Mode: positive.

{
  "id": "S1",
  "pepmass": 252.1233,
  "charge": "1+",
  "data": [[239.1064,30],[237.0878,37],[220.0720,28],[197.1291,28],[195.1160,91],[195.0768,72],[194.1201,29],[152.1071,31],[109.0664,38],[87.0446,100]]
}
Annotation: Likely formula C13H17NO4 ([M+H]+, ion C13H18NO4+). Some main peaks are unassigned, so the spectrum may be mixed. RT = 0.5 min

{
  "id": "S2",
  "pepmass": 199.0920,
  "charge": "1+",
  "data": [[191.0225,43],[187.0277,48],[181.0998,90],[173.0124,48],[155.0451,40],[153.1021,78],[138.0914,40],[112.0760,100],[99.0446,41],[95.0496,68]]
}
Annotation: Small ions: 112.0760 C6H10NO+, 95.0496 C6H7O+. Formula: undetermined. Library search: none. RT = 0.5 min

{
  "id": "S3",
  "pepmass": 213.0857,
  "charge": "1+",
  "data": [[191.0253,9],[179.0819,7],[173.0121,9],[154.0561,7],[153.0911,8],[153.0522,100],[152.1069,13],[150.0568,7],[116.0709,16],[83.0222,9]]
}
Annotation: Small ions: 116.0709 C5H10NO2+. Formula: undetermined. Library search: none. RT = 0.6 min

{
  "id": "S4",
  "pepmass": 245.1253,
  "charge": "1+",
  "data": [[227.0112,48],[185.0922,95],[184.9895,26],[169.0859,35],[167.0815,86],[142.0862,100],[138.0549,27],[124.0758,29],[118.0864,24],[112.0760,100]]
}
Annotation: Small ions: 167.0815 C8H11N2O2+, 142.0862 C7H12NO2+, 138.0549 C7H8NO2+, 124.0758 C7H10NO+, 118.0864 C5H12NO2+, 112.0760 C6H10NO+. Formula: undetermined. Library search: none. RT = 0.6 min

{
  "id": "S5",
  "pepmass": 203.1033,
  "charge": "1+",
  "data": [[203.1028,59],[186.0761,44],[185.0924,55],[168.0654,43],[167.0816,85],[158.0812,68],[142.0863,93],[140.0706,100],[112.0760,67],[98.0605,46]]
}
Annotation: Likely formula C8H14N2O4 ([M+H]+, ion C8H15N2O4+). RT = 0.6 min.
Fragment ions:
- m/z 203.1028 precursor
- m/z 186.0761 C8H12NO4+ loss of NH3
- m/z 185.0924 C8H13N2O3+ loss of H2O
- m/z 168.0654 C8H10NO3+ loss of H2O + NH3
- m/z 167.0816 C8H11N2O2+ loss of 2 H2O
- m/z 158.0812 C7H12NO3+ loss of CH3NO
- m/z 142.0863 C7H12NO2+ loss of CH3NO2
- m/z 140.0706 C7H10NO2+ loss of CH5NO2
- m/z 112.0760 C6H10NO+ loss of C2H5NO3
- m/z 98.0605 C5H8NO+

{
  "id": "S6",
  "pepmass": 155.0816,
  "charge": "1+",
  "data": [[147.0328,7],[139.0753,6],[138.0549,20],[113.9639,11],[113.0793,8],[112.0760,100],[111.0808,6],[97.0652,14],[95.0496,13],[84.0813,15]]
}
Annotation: Likely formula C7H10N2O2 ([M+H]+, ion C7H11N2O2+). RT = 0.5 min.
Fragment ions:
- m/z 138.0549 C7H8NO2+ loss of NH3
- m/z 112.0760 C6H10NO+ loss of HNCO
- m/z 97.0652 C6H9O+ loss of CH2N2O
- m/z 95.0496 C6H7O+ loss of CH4N2O
- m/z 84.0813 C5H10N+ loss of C2HNO2

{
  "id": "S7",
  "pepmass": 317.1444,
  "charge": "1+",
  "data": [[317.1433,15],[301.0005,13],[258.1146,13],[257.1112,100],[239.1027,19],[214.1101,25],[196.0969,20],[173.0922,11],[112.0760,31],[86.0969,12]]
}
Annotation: Small ions: 173.0922 C7H13N2O3+, 112.0760 C6H10NO+, 86.0969 C5H12N+. Formula: undetermined. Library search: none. RT = 0.6 min

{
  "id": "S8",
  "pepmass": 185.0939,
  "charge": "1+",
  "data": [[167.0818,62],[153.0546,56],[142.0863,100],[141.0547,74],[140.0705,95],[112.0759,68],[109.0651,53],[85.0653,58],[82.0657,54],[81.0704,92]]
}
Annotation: Small ions: 167.0818 C8H11N2O2+, 153.0546 C8H9O3+, 142.0863 C7H12NO2+, 141.0547 C7H9O3+, 140.0705 C7H10NO2+, 112.0759 C6H10NO+, 109.0651 C7H9O+, 85.0653 C5H9O+, 82.0657 C5H8N+, 81.0704 C6H9+. Formula: undetermined. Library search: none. RT = 0.6 min

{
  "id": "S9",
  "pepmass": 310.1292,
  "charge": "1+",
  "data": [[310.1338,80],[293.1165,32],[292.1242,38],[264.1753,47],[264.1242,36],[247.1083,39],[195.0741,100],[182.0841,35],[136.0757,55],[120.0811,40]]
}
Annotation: Mass differences fit CH2O2 to 264.1242. Small ions: 136.0757 C8H10NO+, 120.0811 C8H10N+. Formula: undetermined. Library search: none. RT = 0.6 min

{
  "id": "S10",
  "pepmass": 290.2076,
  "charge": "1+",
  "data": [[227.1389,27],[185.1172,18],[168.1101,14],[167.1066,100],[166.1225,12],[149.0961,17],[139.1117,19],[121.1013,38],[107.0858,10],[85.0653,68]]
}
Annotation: Small ions: 166.1225 C10H16NO+, 139.1117 C9H15O+, 107.0858 C8H11+, 85.0653 C5H9O+. Tentative formulas, best first: C13H28N3O4+ (87% of fragment height). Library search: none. RT = 0.6 min

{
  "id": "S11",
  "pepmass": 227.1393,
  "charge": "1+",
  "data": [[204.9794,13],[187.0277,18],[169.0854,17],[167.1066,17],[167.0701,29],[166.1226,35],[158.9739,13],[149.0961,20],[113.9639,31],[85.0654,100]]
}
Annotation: Best ion formula, uncertain: C11H19N2O3+. This spectrum alone may not be enough to confirm it. RT = 0.5 min.
Fragment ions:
- m/z 169.0854 C9H13O3+ loss of C2H6N2
- m/z 167.1066 C10H15O2+ loss of CH4N2O
- m/z 167.0701 C9H11O3+ loss of C2H8N2
- m/z 166.1226 C10H16NO+ loss of CH3NO2
- m/z 149.0961 C10H13O+ loss of CH6N2O2
- m/z 85.0654 C5H9O+

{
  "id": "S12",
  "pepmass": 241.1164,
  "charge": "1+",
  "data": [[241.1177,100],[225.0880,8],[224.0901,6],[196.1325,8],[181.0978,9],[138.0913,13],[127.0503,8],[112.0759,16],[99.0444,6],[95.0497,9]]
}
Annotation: Mass differences fit NH3 to 224.0901. Small ions: 138.0913 C8H12NO+, 127.0503 C5H7N2O2+, 112.0759 C6H10NO+, 99.0444 C5H7O2+. Formula: undetermined. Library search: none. RT = 0.6 min

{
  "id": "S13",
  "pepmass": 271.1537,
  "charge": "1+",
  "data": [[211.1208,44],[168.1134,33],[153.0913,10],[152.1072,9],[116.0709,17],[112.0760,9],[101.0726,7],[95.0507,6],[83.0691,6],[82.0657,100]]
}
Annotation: Small ions: 168.1134 C8H14N3O+, 152.1072 C9H14NO+, 112.0760 C6H10NO+, 82.0657 C5H8N+. Formula: undetermined. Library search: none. RT = 0.6 min

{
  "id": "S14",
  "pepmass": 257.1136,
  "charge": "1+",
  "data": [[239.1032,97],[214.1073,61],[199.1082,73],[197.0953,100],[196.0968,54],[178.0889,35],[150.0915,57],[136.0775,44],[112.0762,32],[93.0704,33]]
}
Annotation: Mass differences fit H2O to 239.1032, HNCO to 214.1073. Small ions: 150.0915 C9H12NO+, 112.0762 C6H10NO+, 93.0704 C7H9+. Formula: undetermined. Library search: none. RT = 0.6 min

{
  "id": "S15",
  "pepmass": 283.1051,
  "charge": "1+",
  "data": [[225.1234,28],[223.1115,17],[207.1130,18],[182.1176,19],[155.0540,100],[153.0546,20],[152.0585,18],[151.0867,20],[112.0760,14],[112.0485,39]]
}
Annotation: Small ions: 153.0546 C8H9O3+, 151.0867 C8H11N2O+, 112.0760 C6H10NO+. Formula: undetermined. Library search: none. RT = 0.6 min

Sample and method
Organism listed for the study: Bike
Instrument: Q Exactive
Preparation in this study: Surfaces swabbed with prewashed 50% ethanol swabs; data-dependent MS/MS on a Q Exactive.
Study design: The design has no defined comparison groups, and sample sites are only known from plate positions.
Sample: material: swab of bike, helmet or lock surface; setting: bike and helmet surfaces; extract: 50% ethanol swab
Data set: Wide MS Course Human Habitat Group 1
